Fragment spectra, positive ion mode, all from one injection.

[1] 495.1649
strong (>30%): 423.123 [C27H19O5+ loss of H8O4] 424.127
medium (5-30%): 251.070 [C16H11O3+] 353.117 [C24H17O3+ loss of C3H10O6] 371.129 [C24H19O4+ loss of C3H8O5] 381.112 [C25H17O4+ loss of C2H10O5] 395.129 [C26H19O4+ loss of CH8O5] 396.132 413.139 [C26H21O5+ loss of CH6O4] 414.141 425.130 441.135 [C27H21O6+ loss of 3 H2O] 459.144 [C27H23O7+ loss of 2 H2O]
weak (<5%): 252.076 253.085 325.123 367.133 [C25H19O3+ loss of C2H8O6] 372.130 377.115 382.119 385.144 387.103 388.109 389.135 405.113 431.150 442.136 460.146
Annotation: Ion formula probably C27H27O9+. RT 3.9 min.

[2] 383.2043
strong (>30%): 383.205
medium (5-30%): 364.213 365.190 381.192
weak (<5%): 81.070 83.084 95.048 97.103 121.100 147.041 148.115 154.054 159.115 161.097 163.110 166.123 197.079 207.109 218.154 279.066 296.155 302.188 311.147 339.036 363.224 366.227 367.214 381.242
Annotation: Ion formula probably C24H31O2S+. A better scan would help confirm this. RT 3.8 min.

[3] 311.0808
strong (>30%): 108.044 [C6H6NO+] 156.011 [C6H6NO2S+ loss of C6H9N3O2] 156.077 [C6H10N3O2+ loss of C6H5NO2S]
medium (5-30%): 92.049 [C6H6N+] 154.061 [C6H8N3O2+ loss of C6H7NO2S] 155.068 157.079 173.058 218.022 [C6H8N3O4S+ loss of C6H7N] 245.103 [C12H13N4O2+ loss of H2O2S] 311.081 [C12H15N4O4S+ (precursor)]
weak (<5%): 93.055 109.048 110.060 124.050 126.066 127.050 140.045 141.053 157.013 157.048 158.008 174.062 230.080 246.106
Annotation: [M+H]+ of C12H14N4O4S, probably Sulfadimethoxine, COc1cc(NS(=O)(=O)c2ccc(N)cc2)nc(OC)n1. Likely class: Benzene and substituted derivatives. RT 3.9 min.
Chance of each structure for C12H14N4O4S [M+H]+: Sulfadimethoxine, COc1cc(NS(=O)(=O)c2ccc(N)cc2)nc(OC)n1 (0.79) | sulphamoprine, COc1cc(OC)nc(NS(=O)(=O)c2ccc(N)cc2)n1 (0.09) | Sulfadoxine, COc1ncnc(NS(=O)(=O)c2ccc(N)cc2)c1OC (0.05) | other (0.07)

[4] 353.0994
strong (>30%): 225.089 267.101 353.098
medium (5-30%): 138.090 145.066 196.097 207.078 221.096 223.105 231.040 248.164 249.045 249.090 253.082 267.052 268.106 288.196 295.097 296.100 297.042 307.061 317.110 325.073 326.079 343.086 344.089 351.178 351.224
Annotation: Ion formula probably C18H18NaO6+. A better scan would help confirm this. RT 3.7 min.

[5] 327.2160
strong (>30%): 79.054 [C6H7+] 93.070 [C7H9+] 99.081 [C6H11O+] 105.069 [C8H9+] 107.049 [C7H7O+] 109.065 [C7H9O+] 119.084 121.064 [C8H9O+] 121.100 123.080 [C8H11O+] 131.085 [C10H11+ loss of C8H20O5] 135.080 [C9H11O+ loss of C9H20O4] 145.101 [C11H13+ loss of C7H18O5] 149.097 [C10H13O+ loss of C8H18O4] 219.137 237.149 [C14H21O3+ loss of C4H10O2] 291.197 [C18H27O3+ loss of 2 H2O]
medium (5-30%): 91.054 [C7H7+] 95.049 [C6H7O+] 95.085 [C7H11+] 107.084 133.099 137.096 [C9H13O+ loss of C9H18O4] 147.118 163.111 [C11H15O+ loss of C7H16O4] 175.111 [C12H15O+ loss of C6H16O4] 273.184 [C18H25O2+ loss of 3 H2O] 292.196
Annotation: Likely formula C18H30O5 ([M+H]+, ion C18H31O5+). RT 4.1 min.

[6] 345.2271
strong (>30%): 81.070 [C6H9+] 93.070 [C7H9+] 95.049 [C6H7O+] 95.086 [C7H11+] 99.080 [C6H11O+] 107.049 [C7H7O+] 107.086 [C8H11+] 109.065 [C7H9O+] 109.101 [C8H13+] 119.085 [C9H11+] 121.063 121.102 [C9H13+] 123.080 [C8H11O+] 125.096 [C8H13O+] 131.086 [C10H11+] 133.101 [C10H13+] 135.117 [C10H15+] 137.095 [C9H13O+] 147.117 [C11H15+ loss of C7H18O6] 149.096 [C10H13O+ loss of C8H20O5] 159.117 [C12H15+ loss of C6H18O6] 163.112 [C11H15O+ loss of C7H18O5] 175.112 [C12H15O+ loss of C6H18O5] 219.137 237.150 275.201 291.195 [C18H27O3+ loss of 3 H2O]
medium (5-30%): 145.102 [C11H13+]
Annotation: Likely formula C18H32O6 ([M+H]+, ion C18H33O6+). RT 4.1 min.
Chance of each structure for C18H32O6 [M+H]+: delta14-9-PhytoF, CCC(O)C=CC(O)C1CC(O)C(CCCCCCCC(=O)O)O1 (0.07) | FA 18:2+4O, CCC(O)C1CC(O)C(C=CC(O)CCCCCCCC(=O)O)O1 (0.05) | delta14-10-PhytoF, CCC(O)C=CC1OC(C(O)CCCCCCCC(=O)O)CC1O (0.04) | other (0.84)

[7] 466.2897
strong (>30%): 110.071 [C5H8N3+] 156.077 [C6H10N3O2+] 466.290 [C24H40N3O6+ (precursor)]
medium (5-30%): 95.060 [C5H7N2+] 157.079 420.282 448.275 464.272
weak (<5%): 112.039 112.085 125.096 [C8H13O+] 127.052 130.087 133.066 145.065 146.065 149.059 175.075 180.101 233.077 277.153 402.269 418.266 421.291 422.307 447.220 449.257 463.281
Annotation: Ion formula probably C24H40N3O6+. RT 3.8 min.

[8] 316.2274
strong (>30%): 216.175 [C15H22N+ loss of C5H8O2] 316.227 [C20H30NO2+ (precursor)]
medium (5-30%): 93.069 [C7H9+] 95.084 101.059 [C5H9O2+] 134.095 217.178 255.064 257.102 274.047 302.041
weak (<5%): 84.080 [C5H10N+] 109.064 [C7H9O+] 121.102 [C9H13+ loss of C11H17NO2] 131.048 [C9H7O+ loss of C11H23NO] 132.088 135.081 [C9H11O+ loss of C11H19NO] 144.080 [C10H10N+ loss of C10H20O2] 145.097 146.096 [C10H12N+ loss of C10H18O2] 147.109 160.110 162.096 186.138 223.069 258.117 271.113 314.277
Annotation: Likely formula C20H29NO2 ([M+H]+, ion C20H30NO2+). RT 4.2 min.

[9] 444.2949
strong (>30%): 142.086 [C7H12NO2+] 160.097 [C7H14NO3+]
medium (5-30%): 101.058 136.062 161.100 258.170 [C13H24NO4+ loss of C10H18O3] 260.187 332.208 [C16H30NO6+ loss of C7H12O] 372.238 [C19H34NO6+ loss of C4H8O] 444.295 [C23H42NO7+ (precursor)]
weak (<5%): 93.071 100.074 112.075 118.086 131.087 135.079 144.102 [C7H14NO2+] 171.117 188.126 195.139 [C12H19O2+] 212.165 230.178 261.187 266.173 272.184 302.193 426.278 442.302
Annotation: Ion formula probably C23H42NO7+. A better scan would help confirm this. RT 4.2 min.

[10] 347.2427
strong (>30%): 81.070 [C6H9+] 93.069 [C7H9+] 95.086 [C7H11+] 99.080 [C6H11O+] 107.049 [C7H7O+] 107.085 [C8H11+] 109.065 [C7H9O+] 119.085 [C9H11+] 121.064 [C8H9O+] 121.101 [C9H13+] 123.079 [C8H11O+] 125.096 [C8H13O+] 131.085 [C10H11+] 133.101 [C10H13+] 135.081 [C9H11O+] 139.111 [C9H15O+] 145.102 147.117 [C11H15+] 149.097 [C10H13O+ loss of C8H22O5] 163.112 [C11H15O+ loss of C7H20O5] 173.132 [C13H17+ loss of C5H18O6] 219.139 237.149 275.199 [C18H27O2+ loss of H8O4] 291.196
medium (5-30%): 91.055 [C7H7+] 105.069 [C8H9+] 292.198
Annotation: Ion formula probably C18H35O6+. RT 4.1 min.

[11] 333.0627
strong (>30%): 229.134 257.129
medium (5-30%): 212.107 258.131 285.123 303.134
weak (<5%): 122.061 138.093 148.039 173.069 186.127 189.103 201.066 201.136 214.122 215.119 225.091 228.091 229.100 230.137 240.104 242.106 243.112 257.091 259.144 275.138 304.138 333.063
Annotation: Ion formula C12H14N4NaO4S+; adduct and structure open. This ion alone may not settle the call. Much of the strong signal is not assigned to this ion. RT 3.9 min.

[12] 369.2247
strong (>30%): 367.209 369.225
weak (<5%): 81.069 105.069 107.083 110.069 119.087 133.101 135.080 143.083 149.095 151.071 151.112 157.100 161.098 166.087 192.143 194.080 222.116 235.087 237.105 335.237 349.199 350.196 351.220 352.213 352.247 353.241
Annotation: Ion formula probably C18H34NaO6+. A better scan would help confirm this. RT 3.9 min.

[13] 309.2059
strong (>30%): 81.070 [C6H9+] 123.080 [C8H11O+ loss of C10H18O3] 263.082
medium (5-30%): 91.055 [C7H7+] 93.071 [C7H9+] 95.049 [C6H7O+] 107.085 [C8H11+] 109.064 [C7H9O+] 119.084 121.099 125.096 [C8H13O+ loss of C10H16O3] 131.086 [C10H11+ loss of C8H18O4] 133.100 [C10H13+ loss of C8H16O4] 135.080 [C9H11O+ loss of C9H18O3] 135.115 143.086 [C11H11+ loss of C7H18O4] 145.103 149.097 156.011 156.076 159.116 [C12H15+ loss of C6H14O4] 161.097 [C11H13O+ loss of C7H16O3] 163.113 165.091 [C10H13O2+ loss of C8H16O2] 206.085 235.086 264.083 273.185 [C18H25O2+ loss of 2 H2O]
Annotation: Ion formula probably C18H29O4+. RT 4.1 min.

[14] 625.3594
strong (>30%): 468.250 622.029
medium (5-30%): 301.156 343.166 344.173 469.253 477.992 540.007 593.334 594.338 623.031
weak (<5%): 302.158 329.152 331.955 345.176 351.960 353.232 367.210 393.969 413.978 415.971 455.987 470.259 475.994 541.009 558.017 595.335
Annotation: Ion formula C34H49N4O7+; adduct and structure open. A better scan would help confirm this. Much of the strong signal is not assigned to this ion. RT 4.2 min.

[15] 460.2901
strong (>30%): 158.117 [C8H16NO2+] 160.097 [C7H14NO3+] 272.185 [C14H26NO4+ loss of C9H16O4]
medium (5-30%): 84.082 [C5H10N+] 124.075 126.091 [C7H12NO+] 130.085 133.102 [C10H13+] 136.062 137.094 138.095 140.107 [C8H14NO+] 142.087 [C7H12NO2+] 144.102 [C7H14NO2+] 149.096 [C10H13O+] 156.076 188.125 218.137 236.164 [C14H22NO2+] 273.188 275.136 302.194 457.240 458.242
weak (<5%): 175.076 [C11H11O2+] 187.110 189.117 440.268
Annotation: Ion formula probably C23H42NO8+. RT 3.8 min.

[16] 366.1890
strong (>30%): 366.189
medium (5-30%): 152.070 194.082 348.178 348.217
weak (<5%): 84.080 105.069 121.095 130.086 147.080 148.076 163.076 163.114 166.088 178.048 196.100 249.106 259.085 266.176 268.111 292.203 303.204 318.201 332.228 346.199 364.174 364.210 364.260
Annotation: Ion formula C17H29NNaO6+; adduct and structure open. This ion alone may not settle the call. RT 3.9 min.

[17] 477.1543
strong (>30%): 423.124 [C27H19O5+ loss of 3 H2O] 424.125
medium (5-30%): 251.069 [C16H11O3+] 353.120 367.136 381.114 395.128 [C26H19O4+ loss of CH6O4] 405.114 [C27H17O4+ loss of H8O4] 413.141 414.143 425.127 441.134 [C27H21O6+ loss of 2 H2O]
weak (<5%): 123.044 136.062 173.059 224.087 252.080 253.080 371.130 377.119 382.114 385.145 387.103 388.102 396.131 431.149 459.142 475.273
Annotation: Ion formula probably C27H25O8+. A better scan would help confirm this. RT 3.9 min.

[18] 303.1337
strong (>30%): 212.108 [C14H14NO+ loss of C2H5NO3] 215.081 [C12H11N2O2+ loss of C4H8O2] 228.090 [C13H12N2O2+•] 229.134 [C14H17N2O+ loss of C2H2O3] 243.112 [C14H15N2O2+ loss of C2H4O2] 257.130 285.122
medium (5-30%): 105.071 109.101 [C8H13+ loss of C8H6N2O4] 123.080 [C8H11O+ loss of C8H8N2O3] 143.087 149.096 [C10H13O+ loss of C6H6N2O3] 158.097 [C11H12N+ loss of C5H7NO4] 169.101 [C13H13+ loss of C3H6N2O4] 187.087 [C11H11N2O+ loss of C5H8O3] 187.117 199.088 200.101 201.138 [C13H17N2+ loss of C3H2O4] 214.073 [C12H10N2O2+•] 214.115 215.117 216.171 230.137 241.091 242.107 258.132 286.129
Annotation: Likely formula C16H18N2O4 ([M+H]+, ion C16H19N2O4+). RT 4.0 min.
Chance of each structure for C16H18N2O4 [M+H]+: C=CC1=C(C)C(=O)NC1=CC1=C(C)C(CCC(=O)O)C(=O)N1 (0.14) | C=CC1=C(C)C(=CC2=C(C)C(CCC(=O)O)C(=O)N2)NC1=O (0.13) | other (0.73)

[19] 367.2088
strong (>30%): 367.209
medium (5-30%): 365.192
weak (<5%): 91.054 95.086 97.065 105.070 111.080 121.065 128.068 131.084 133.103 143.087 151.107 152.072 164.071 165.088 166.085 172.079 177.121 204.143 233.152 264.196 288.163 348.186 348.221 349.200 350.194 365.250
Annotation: Ion formula probably C18H32NaO6+. RT 4.0 min.

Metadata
Sample origin: Ceratotherium simum simum
Mass spectrometer: maXis
Preparation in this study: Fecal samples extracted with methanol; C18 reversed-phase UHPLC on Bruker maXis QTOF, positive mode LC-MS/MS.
Extract: methanol
Method: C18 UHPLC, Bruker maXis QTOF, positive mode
Material: feces
Dataset: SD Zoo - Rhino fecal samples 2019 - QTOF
